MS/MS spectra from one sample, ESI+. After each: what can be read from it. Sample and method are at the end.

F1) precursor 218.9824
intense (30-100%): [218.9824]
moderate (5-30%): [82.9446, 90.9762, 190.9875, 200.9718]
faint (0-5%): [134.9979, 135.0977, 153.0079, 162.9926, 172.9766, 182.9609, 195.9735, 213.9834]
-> Reads as inorganic or metal-containing ion. Confidence 0.80. Observed at 0.6 min.

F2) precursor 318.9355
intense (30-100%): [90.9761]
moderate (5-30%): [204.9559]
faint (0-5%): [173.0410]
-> Reads as inorganic or metal-containing ion. Confidence 0.80. Observed at 0.6 min.

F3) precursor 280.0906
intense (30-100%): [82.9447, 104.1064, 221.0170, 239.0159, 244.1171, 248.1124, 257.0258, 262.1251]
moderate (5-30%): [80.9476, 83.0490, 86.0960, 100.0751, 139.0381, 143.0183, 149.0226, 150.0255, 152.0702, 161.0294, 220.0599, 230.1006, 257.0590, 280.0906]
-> Losses from the precursor: C3H9N to 221.0170. Ion formula C8H20NNaO6P+; adduct and structure open. A better scan would help confirm this. Observed at 0.7 min.

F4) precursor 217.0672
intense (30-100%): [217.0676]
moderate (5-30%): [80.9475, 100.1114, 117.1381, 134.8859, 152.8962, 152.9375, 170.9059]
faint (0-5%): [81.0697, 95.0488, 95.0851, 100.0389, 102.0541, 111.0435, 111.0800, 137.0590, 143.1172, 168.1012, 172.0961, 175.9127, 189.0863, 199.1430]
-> Tentative composition C7H14NaO6+. This spectrum alone may not be enough to confirm it. Observed at 0.7 min.

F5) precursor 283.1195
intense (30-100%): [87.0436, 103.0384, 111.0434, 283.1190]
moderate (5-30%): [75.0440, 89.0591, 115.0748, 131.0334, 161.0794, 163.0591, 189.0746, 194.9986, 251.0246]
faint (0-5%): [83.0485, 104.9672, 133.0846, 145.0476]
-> Fragments with one fitting formula: 115.0748 C6H11O2+, 111.0434 C6H7O2+, 103.0384 C4H7O3+, 89.0591 C4H9O2+, 87.0436 C4H7O2+. Formula candidates: C11H23O6S+, score 0.43. Observed at 0.7 min.

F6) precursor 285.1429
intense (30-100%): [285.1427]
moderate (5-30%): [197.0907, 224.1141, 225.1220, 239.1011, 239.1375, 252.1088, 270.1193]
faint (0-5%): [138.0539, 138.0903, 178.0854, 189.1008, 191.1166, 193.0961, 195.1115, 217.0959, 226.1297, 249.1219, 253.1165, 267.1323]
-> Losses from the precursor: CH4O to 253.1165, CH2O2 to 239.1375, C2H6O to 239.1011, C2H4O2 to 225.1220. Fragments: 239.1011 C11H15N2O4+, 225.1220 C11H17N2O3+, 197.0907 C9H13N2O3+. [M+H]+ of C13H20N2O5, probably Palythene, CC=CNC1=C(OC)C(=NCC(=O)O)CC(O)(CO)C1. Class: Carboxylic acids and derivatives. Confidence 0.76. Observed at 0.8 min.
Possible structures for C13H20N2O5 [M+H]+ (probability): Palythene, CC=CNC1=C(OC)C(=NCC(=O)O)CC(O)(CO)C1, p=76% | other, p=24%

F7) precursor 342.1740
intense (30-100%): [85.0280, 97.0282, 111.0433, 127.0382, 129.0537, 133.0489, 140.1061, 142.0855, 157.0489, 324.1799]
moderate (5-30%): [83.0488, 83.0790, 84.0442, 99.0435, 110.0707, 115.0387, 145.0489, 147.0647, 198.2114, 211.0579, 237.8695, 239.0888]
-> Fragments with one fitting formula: 142.0855 C7H12NO2+, 140.1061 C8H14NO+, 129.0537 C6H9O3+, 127.0382 C6H7O3+, 85.0280 C4H5O2+. Formula candidates: C13H28NO9+, score 0.36. Observed at 0.8 min.

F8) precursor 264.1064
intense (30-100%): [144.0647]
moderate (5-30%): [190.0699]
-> Main product ions: 190.0699 C7H12NO5+, 144.0647 C6H10NO3+. Ion C10H18NO7+, likely [M+H]+ of C10H17NO7; structure open. Confidence 0.78. Observed at 1.1 min.
Possible structures for C10H17NO7 [M+H]+ (probability): CC(O)C(NC(CCCC(=O)O)C(=O)O)C(=O)O, p=10% | 2-acetamido-5-(2,3-dihydroxypropoxy)-5-oxopentanoic acid, CC(=O)NC(CCC(=O)OCC(O)CO)C(=O)O, p=8% | other, p=82%

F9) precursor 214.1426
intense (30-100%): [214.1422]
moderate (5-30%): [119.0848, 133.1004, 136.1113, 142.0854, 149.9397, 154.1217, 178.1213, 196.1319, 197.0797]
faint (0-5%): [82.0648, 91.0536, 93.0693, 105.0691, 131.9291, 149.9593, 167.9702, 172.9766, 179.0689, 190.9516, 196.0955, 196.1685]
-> Losses from the precursor: H2O to 196.1319, 2 H2O to 178.1213, C2H4O2 to 154.1217. Ion C11H20NO3+, likely [M+H]+ of C11H19NO3; structure open. Confidence 0.80. Observed at 1.6 min.

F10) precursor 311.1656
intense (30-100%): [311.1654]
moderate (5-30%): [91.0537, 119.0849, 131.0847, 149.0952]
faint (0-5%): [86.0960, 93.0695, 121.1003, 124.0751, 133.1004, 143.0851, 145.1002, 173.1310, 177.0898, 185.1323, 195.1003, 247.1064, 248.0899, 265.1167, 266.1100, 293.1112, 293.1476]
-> Formula candidates: C17H27O3S+, score 0.78. If C17H27O3S+: main product ions: 149.0952 C10H13O+, 131.0847 C10H11+, 91.0537 C7H7+. Observed at 1.8 min.

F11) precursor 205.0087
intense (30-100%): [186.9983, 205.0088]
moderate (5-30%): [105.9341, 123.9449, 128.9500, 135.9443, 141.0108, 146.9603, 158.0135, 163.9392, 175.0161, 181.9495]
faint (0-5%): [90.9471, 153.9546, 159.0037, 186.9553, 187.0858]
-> Losses from the precursor: H2O to 186.9983. Tentative composition C6H9N2O2S2+. Confidence 0.82. Observed at 1.8 min.

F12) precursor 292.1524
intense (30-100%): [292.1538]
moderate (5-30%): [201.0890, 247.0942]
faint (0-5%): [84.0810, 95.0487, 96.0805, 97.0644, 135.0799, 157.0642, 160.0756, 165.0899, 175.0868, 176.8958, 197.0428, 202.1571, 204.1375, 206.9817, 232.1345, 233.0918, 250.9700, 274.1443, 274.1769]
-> Losses from the precursor: C2H7N to 247.0942, C3H9NO2 to 201.0890. Tentative composition C16H22NO4+. Confidence 0.78. Observed at 2.0 min.

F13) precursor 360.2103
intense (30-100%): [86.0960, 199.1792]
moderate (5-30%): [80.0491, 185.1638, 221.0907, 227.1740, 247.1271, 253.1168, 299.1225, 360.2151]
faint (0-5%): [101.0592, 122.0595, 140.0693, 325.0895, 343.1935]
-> Ion C16H30N3O6+, likely [M+H]+ of C16H29N3O6; structure open. Confidence 0.94. Observed at 2.2 min.
Possible structures for C16H29N3O6 [M+H]+ (probability): Ile-Ile-Asp, CCC(C)C(N)C(=O)NC(C(=O)NC(CC(=O)O)C(=O)O)C(C)CC, p=11% | Ile-Leu-Asp, CCC(C)C(N)C(=O)NC(CC(C)C)C(=O)NC(CC(=O)O)C(=O)O, p=9% | Leu-Ile-Asp, CCC(C)C(NC(=O)C(N)CC(C)C)C(=O)NC(CC(=O)O)C(=O)O, p=8% | Leu-Leu-Asp, CC(C)CC(N)C(=O)NC(CC(C)C)C(=O)NC(CC(=O)O)C(=O)O, p=6% | other, p=66%

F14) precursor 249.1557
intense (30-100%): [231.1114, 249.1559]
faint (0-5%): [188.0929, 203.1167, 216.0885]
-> Ion formula C12H22N2NaO2+; adduct and structure open. Another ion of the same compound would help confirm this. Observed at 2.2 min.

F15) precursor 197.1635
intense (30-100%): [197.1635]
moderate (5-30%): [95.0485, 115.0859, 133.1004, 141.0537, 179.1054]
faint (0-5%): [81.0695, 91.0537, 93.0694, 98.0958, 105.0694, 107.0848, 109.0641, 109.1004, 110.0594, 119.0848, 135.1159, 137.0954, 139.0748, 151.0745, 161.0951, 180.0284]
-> Tentative composition C11H21N2O+. Confidence 0.56. Observed at 2.3 min.

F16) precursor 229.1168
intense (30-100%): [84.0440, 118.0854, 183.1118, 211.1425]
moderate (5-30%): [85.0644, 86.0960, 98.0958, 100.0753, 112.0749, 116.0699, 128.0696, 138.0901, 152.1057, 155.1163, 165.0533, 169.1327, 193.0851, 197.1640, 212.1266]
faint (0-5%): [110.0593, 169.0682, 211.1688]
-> Losses from the precursor: CH2O2 to 183.1118. [M+H]+ of C10H16N2O4; a weak lead is Pyroglutamylvaline, CC(C)C(NC(=O)C1CCC(=O)N1)C(=O)O or something close to it. Class: Carboxylic acids and derivatives. Confidence 0.52. Observed at 2.3 min.
Possible structures for C10H16N2O4 [M+H]+ (probability): Pyroglutamylvaline, CC(C)C(NC(=O)C1CCC(=O)N1)C(=O)O, p=20% | other, p=80%

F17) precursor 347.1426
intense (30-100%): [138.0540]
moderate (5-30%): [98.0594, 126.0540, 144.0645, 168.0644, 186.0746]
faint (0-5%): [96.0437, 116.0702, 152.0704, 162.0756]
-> Losses from the precursor: C8H13NO5 to 144.0645. Main product ions: 168.0644 C8H10NO3+, 138.0540 C7H8NO2+. [M+H-H2O]+ of C14H24N2O9; best candidate, uncertain: (NAM)-A, CC(=O)NC1C(O)OC(CO)C(O)C1OC(C)C(=O)NC(C)C(=O)O. Class: Organooxygen compounds. Confidence 0.51. Observed at 2.5 min.
Possible structures for C14H24N2O9 [M+H-H2O]+ (probability): (NAM)-A, CC(=O)NC1C(O)OC(CO)C(O)C1OC(C)C(=O)NC(C)C(=O)O, p=51% | other, p=49%

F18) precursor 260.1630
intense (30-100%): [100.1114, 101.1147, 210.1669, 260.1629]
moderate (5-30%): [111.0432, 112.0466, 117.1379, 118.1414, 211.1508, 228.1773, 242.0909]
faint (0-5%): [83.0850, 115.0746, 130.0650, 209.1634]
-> Fragments with one fitting formula: 117.1379 C6H17N2+, 111.0432 C6H7O2+, 100.1114 C6H14N+. Observed at 2.5 min.

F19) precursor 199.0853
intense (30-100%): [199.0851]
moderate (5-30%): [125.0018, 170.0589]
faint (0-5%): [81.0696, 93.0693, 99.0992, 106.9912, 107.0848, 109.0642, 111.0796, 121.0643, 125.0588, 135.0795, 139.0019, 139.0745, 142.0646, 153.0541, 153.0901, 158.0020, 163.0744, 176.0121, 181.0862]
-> Tentative composition C12H11N2O+. This spectrum alone may not be enough to confirm it. Observed at 2.8 min.

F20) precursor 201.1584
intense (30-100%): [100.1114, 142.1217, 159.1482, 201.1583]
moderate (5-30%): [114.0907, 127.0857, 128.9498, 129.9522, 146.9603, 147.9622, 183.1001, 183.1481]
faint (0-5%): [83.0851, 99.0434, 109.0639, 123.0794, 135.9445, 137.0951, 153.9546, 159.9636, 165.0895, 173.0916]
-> Losses from the precursor: C2H2O to 159.1482. Fragment formulas: 183.1481 C10H19N2O+, 159.1482 C8H19N2O+, 142.1217 C8H16NO+, 127.0857 C6H11N2O+, 114.0907 C6H12NO+, 100.1114 C6H14N+. [M+H]+ of C10H20N2O2; best candidate, uncertain: N,n'-diacetyl-1,6-diaminohexane, CC(=O)NCCCCCCNC(C)=O. Class: Carboxylic acids and derivatives. Confidence 0.58. Observed at 2.9 min.
Possible structures for C10H20N2O2 [M+H]+ (probability): N,n'-diacetyl-1,6-diaminohexane, CC(=O)NCCCCCCNC(C)=O, p=58% | other, p=42%

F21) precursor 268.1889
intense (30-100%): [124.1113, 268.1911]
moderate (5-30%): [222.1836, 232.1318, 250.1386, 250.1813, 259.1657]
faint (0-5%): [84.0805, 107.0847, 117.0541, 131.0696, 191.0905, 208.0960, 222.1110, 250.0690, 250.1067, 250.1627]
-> Fragments with one fitting formula: 124.1113 C8H14N+, 117.0541 C5H9O3+. Formula candidates: C15H26NO3+, score 0.88. The first would be C15H25NO3 as [M+H]+. Observed at 2.9 min.

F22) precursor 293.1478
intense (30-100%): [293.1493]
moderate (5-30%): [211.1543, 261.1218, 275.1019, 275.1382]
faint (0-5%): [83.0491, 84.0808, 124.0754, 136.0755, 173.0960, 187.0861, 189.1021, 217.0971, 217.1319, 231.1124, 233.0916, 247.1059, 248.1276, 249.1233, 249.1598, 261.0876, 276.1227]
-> Losses from the precursor: H2O to 275.1382, CH4O to 261.1218. Main product ions: 275.1382 C15H19N2O3+, 261.1218 C14H17N2O3+. Ion C15H21N2O4+, likely [M+H]+ of C15H20N2O4; structure open. Confidence 0.80. Observed at 3.0 min.

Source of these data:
Source given for the study: environmental samples
Instrument: Q Exactive
Run details: extract: PPL solid-phase extraction; bloom: 3; setting: BEAST 2018 mesocosm experiment; material: seawater dissolved organic matter
Title: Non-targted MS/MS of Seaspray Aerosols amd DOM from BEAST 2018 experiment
